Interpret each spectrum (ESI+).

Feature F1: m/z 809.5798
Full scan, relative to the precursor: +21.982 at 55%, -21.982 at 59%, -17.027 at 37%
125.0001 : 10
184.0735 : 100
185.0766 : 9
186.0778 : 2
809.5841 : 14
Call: Best ion formula, uncertain: C45H82N2O8P+. This ion alone may not settle the call. tR 2.1 min. CE 15.
Peak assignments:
m/z 125.0001 C2H6O4P+
m/z 184.0735 C5H15NO4P+
m/z 809.5841 C45H82N2O8P+ (precursor)

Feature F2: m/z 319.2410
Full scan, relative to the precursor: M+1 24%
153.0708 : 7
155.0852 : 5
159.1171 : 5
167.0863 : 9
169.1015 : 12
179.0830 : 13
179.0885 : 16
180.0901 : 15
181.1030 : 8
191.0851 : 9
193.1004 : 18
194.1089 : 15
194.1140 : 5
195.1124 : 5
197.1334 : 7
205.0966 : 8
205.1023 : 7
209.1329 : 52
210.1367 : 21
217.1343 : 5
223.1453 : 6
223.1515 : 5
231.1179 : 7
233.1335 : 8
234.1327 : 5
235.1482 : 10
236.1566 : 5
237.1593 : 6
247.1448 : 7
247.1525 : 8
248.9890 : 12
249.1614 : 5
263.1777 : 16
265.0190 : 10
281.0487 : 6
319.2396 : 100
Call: Best ion formula, uncertain: C24H31+. This ion alone may not settle the call. tR 4.3 min. CE 15.

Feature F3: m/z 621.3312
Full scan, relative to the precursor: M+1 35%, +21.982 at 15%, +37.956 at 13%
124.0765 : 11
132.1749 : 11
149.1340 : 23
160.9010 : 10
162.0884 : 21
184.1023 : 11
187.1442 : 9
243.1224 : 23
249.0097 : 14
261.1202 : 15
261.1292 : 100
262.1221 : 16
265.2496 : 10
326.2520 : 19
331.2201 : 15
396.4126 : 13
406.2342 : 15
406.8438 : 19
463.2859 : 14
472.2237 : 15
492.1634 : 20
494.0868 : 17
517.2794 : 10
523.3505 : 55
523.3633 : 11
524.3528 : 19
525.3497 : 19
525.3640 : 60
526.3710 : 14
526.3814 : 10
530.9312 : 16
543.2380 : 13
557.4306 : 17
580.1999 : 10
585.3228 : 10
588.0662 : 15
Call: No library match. No formula scored well. Fragments with one fitting formula: 124.0765 C7H10NO+. tR 6.8 min. CE 15.

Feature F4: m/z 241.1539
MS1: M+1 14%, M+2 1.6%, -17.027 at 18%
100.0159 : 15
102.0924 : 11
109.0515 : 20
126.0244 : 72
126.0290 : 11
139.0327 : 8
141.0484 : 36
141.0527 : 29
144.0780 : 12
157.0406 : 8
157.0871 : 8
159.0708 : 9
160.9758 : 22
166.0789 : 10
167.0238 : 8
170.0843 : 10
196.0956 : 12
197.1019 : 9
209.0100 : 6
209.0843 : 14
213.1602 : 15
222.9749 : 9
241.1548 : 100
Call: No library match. No formula scored well. Losses from the precursor: CO to 213.1602. Fragments with one fitting formula: 102.0924 C5H12NO+. tR 7.9 min. CE 15.

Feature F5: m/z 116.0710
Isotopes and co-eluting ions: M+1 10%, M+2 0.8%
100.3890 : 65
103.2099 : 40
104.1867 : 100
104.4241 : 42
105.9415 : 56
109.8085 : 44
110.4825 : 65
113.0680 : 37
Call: Best ion formula, uncertain: C5H10NO2+. Possibly formed in the source. Some main peaks are unassigned, so the spectrum may be mixed. tR 8.6 min. CE 15.

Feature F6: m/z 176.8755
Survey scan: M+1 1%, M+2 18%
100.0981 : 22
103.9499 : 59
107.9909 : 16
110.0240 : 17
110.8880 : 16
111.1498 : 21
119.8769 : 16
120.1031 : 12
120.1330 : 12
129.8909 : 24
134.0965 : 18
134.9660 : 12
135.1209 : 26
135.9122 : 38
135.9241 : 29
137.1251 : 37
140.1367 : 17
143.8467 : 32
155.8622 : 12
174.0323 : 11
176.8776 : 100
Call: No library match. No formula scored well. tR 8.9 min. CE 15.

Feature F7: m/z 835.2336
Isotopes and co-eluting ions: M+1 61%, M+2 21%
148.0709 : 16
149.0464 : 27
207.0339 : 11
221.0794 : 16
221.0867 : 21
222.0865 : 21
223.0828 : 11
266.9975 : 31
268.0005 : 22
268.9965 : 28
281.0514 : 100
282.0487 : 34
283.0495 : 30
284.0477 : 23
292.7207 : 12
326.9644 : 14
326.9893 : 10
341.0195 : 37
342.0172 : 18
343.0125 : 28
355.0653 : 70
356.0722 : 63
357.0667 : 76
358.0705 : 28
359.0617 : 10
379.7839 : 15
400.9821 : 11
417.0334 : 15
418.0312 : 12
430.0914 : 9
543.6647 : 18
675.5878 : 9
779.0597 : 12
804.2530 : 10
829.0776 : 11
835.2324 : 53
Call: Reads as siloxane background ion. tR 9.4 min. CE 15.

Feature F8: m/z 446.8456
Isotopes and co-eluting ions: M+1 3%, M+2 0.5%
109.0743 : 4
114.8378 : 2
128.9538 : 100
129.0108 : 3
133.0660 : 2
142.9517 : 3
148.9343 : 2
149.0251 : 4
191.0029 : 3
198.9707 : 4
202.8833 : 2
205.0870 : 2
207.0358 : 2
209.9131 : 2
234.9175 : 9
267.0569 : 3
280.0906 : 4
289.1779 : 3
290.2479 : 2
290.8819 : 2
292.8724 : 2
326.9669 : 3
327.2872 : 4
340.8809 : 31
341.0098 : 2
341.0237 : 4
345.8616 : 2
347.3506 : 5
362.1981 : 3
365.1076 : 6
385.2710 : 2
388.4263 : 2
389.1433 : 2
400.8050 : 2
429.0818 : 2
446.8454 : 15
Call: Reads as inorganic or metal-containing ion. tR 10.6 min. CE 15.

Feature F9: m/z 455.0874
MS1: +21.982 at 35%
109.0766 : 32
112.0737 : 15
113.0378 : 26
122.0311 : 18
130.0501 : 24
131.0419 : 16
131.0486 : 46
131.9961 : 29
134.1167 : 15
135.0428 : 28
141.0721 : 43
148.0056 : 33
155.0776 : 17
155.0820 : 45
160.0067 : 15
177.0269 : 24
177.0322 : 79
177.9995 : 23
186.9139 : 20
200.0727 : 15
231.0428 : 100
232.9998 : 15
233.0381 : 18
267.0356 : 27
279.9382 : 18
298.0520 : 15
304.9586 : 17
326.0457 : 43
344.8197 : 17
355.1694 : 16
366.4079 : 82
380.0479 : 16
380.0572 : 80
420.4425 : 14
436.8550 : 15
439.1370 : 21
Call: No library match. No formula scored well. Losses from the precursor: C2H5NO2 to 380.0572, C5H7NO3 to 326.0457. Fragments with one fitting formula: 134.1167 C6H16NO2+, 130.0501 C5H8NO3+, 109.0766 C6H9N2+. tR 11.2 min. CE 15.

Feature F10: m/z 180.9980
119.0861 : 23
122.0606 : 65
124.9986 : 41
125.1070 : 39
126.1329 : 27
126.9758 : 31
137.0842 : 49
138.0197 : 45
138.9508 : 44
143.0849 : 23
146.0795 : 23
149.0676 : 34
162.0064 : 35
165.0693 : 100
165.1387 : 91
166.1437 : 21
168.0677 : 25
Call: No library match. No formula scored well. Losses from the precursor: C3H6 to 138.9508. The spectrum may be mixed. tR 13.7 min. CE 15.

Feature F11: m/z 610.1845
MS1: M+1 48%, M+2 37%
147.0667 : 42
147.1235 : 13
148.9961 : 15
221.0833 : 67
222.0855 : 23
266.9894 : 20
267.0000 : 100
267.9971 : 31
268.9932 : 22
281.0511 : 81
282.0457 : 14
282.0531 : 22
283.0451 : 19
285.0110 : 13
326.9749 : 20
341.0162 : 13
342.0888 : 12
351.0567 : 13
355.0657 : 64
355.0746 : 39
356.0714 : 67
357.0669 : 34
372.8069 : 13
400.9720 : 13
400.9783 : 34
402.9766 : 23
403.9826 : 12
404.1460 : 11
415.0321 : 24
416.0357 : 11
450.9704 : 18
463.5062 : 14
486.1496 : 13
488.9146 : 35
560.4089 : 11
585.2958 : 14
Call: Reads as siloxane background ion. tR 14.5 min. CE 15.

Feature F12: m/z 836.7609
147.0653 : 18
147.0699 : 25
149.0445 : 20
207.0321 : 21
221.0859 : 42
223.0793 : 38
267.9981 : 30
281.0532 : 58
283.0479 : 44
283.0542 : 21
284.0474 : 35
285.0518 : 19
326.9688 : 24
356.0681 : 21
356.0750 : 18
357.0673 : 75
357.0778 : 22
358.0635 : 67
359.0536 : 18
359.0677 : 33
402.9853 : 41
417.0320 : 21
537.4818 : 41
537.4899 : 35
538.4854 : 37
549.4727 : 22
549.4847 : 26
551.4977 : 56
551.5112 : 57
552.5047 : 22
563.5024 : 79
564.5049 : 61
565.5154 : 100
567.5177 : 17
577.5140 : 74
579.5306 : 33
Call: Best ion formula, uncertain: C52H102NO6+. A better scan would help confirm this. The spectrum may be mixed. tR 15.9 min. CE 15.

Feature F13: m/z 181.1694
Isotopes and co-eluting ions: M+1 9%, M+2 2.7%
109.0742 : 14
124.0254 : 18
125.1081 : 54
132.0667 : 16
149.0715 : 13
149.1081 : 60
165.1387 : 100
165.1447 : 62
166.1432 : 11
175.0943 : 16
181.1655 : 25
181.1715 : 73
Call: Best ion formula, uncertain: C11H21N2+. tR 21.3 min. CE 15.

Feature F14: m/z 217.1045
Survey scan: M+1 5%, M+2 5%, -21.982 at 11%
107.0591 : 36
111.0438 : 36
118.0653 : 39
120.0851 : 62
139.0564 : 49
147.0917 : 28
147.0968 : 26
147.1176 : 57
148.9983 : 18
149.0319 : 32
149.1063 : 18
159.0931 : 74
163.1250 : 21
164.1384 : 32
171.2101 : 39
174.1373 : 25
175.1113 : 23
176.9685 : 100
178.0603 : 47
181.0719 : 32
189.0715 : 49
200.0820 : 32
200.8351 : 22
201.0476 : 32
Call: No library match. No formula scored well. Fragments with one fitting formula: 147.0917 C9H11N2+, 118.0653 C8H8N+. tR 21.6 min. CE 15.

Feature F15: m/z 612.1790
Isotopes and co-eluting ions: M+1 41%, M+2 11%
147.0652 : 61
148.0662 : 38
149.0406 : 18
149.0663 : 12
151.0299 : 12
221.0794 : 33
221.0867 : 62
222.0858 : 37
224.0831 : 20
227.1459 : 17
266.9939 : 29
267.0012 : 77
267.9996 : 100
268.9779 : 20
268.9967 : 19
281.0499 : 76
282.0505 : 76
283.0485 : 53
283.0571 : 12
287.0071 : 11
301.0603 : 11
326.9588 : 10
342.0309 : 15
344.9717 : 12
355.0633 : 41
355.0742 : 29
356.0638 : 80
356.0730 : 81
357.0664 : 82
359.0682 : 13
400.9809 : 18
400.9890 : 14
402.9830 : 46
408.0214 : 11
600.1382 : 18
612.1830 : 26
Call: Reads as siloxane background ion. A better scan would help confirm this. tR 22.5 min. CE 15.

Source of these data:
Instrument: Waters SYNAPT G2-S
